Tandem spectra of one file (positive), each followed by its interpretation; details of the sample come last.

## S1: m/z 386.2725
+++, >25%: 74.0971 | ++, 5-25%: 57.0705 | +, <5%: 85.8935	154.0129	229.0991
Formula candidates: C21H40NO3S+ (70% of fragment height). The first would be C21H39NO3S as [M+H]+. If C21H40NO3S+: assigned ions: 74.0971 C4H12N+, 57.0705 C4H9+. It comes off at 12.2 min.

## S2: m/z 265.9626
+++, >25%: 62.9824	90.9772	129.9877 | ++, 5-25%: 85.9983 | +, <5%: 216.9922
Reads as inorganic or metal-containing ion. (p = 0.80). It comes off at 12.2 min.

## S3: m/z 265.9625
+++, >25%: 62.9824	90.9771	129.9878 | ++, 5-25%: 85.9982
Reads as inorganic or metal-containing ion. (p = 0.80). It comes off at 11.7 min.

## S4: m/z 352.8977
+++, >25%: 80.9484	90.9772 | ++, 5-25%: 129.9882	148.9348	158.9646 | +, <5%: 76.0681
Reads as inorganic or metal-containing ion. (p = 0.80). It comes off at 12.2 min.

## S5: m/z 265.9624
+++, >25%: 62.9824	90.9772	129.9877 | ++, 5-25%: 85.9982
Reads as inorganic or metal-containing ion. (p = 0.80). It comes off at 11.8 min.

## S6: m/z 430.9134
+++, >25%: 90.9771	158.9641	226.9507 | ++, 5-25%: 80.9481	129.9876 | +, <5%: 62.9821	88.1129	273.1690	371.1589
Reads as salt cluster ion (C6H6O12Na7+). (p = 0.84). It comes off at 11.9 min.

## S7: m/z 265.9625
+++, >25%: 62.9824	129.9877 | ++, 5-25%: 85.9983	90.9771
Reads as inorganic or metal-containing ion. (p = 0.80). It comes off at 12.1 min.

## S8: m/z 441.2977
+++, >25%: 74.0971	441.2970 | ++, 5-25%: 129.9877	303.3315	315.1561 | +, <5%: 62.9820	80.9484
The ion is C26H42NaO4+. This scan alone may not settle the call. It comes off at 11.6 min.

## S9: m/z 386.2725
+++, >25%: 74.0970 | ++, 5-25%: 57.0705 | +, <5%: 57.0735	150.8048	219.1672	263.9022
Formula candidates: C21H40NO3S+ (65% of fragment height). The first would be C21H39NO3S as [M+H]+. If C21H40NO3S+: main product ions: 74.0970 C4H12N+, 57.0705 C4H9+. It comes off at 12.1 min.

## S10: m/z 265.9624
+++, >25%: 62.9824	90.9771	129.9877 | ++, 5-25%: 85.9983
Reads as inorganic or metal-containing ion. (p = 0.80). It comes off at 11.9 min.

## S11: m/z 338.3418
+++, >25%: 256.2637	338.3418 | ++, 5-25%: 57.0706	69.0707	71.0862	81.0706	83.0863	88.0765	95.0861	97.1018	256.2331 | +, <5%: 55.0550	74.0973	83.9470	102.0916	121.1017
C22H44NO+; most likely C22H43NO as [M+H]+. No structure assigned. (p = 0.70). It comes off at 11.6 min.
Chance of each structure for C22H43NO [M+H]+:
  N-cyclohexylhexadecanamide, CCCCCCCCCCCCCCCC(=O)NC1CCCCC1 11%
  not listed 89%
Peak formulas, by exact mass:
  m/z 338.3418 C22H44NO+ (precursor)
  m/z 256.2637 C16H34NO+ (loss of C6H10)
  m/z 121.1017 C9H13+
  m/z 97.1018 C7H13+
  m/z 95.0861 C7H11+
  m/z 88.0765 C4H10NO+
  m/z 83.0863 C6H11+
  m/z 81.0706 C6H9+
  m/z 71.0862 C5H11+
  m/z 69.0707 C5H9+
  m/z 57.0706 C4H9+
  m/z 55.0550 C4H7+

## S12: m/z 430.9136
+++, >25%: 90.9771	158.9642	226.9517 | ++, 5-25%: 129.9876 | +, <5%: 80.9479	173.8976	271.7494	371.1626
Reads as salt cluster ion (C6H6O12Na7+). (p = 0.84). It comes off at 12.0 min.

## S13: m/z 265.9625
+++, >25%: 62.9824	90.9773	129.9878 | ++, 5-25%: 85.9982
Reads as inorganic or metal-containing ion. (p = 0.80). It comes off at 11.6 min.

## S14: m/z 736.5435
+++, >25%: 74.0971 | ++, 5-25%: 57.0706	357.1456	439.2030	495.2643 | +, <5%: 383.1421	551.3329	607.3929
By mass alone: 74.0971 C4H12N+, 57.0706 C4H9+. It comes off at 11.6 min.

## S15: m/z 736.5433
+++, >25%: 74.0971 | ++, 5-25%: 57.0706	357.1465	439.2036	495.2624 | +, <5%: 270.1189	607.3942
By mass alone: 74.0971 C4H12N+, 57.0706 C4H9+. It comes off at 12.0 min.

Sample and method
Source given for the study: environmental samples
Mass spectrometer: Q Exactive HF
Preparation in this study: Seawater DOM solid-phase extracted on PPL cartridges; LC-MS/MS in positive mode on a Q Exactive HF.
This injection: method: LC-MS/MS positive mode, Q Exactive HF; extract: PPL solid-phase extraction; setting: incubation experiment E2; material: seawater dissolved organic matter
Data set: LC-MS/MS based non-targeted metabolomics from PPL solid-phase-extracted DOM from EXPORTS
Tags: DOM, LC-MS/MS
